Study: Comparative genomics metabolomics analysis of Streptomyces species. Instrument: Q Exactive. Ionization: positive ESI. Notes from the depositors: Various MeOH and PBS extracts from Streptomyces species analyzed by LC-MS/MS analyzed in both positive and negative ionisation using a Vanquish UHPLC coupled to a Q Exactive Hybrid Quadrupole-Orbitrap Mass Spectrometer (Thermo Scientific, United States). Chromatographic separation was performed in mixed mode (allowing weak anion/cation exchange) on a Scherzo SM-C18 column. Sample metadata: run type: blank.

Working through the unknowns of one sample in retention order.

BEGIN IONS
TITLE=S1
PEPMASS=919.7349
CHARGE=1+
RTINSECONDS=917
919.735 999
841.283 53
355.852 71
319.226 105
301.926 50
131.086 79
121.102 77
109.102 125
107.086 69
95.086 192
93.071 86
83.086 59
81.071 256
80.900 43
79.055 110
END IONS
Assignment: Tentative composition C57H100NaO7+.
Peaks:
  79.055: C6H7+
  81.071: C6H9+
  83.086: C6H11+
  93.071: C7H9+
  95.086: C7H11+
  107.086: C8H11+
  109.102: C8H13+
  121.102: C9H13+
  131.086: C10H11+
  319.226: C18H32NaO3+
  919.735: C57H100NaO7+ precursor

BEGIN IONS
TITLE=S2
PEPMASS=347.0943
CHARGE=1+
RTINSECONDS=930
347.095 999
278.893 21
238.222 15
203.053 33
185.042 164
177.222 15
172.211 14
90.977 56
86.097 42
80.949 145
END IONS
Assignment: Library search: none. No formula scored well. Precursor loses C6H10O5 to 185.042. Fragments with one fitting formula: 86.097 C5H12N+.

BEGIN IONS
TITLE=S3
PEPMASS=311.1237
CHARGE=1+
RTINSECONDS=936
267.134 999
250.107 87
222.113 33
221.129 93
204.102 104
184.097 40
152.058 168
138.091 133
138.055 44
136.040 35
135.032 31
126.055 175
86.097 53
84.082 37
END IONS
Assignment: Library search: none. No formula scored well. Fragments with one fitting formula: 126.055 C6H8NO2+, 86.097 C5H12N+.

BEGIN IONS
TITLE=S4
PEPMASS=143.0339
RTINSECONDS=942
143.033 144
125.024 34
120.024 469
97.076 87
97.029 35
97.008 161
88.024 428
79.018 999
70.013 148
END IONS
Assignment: Ion C6H7O4+, likely [M+H]+ of C6H6O4; structure open.
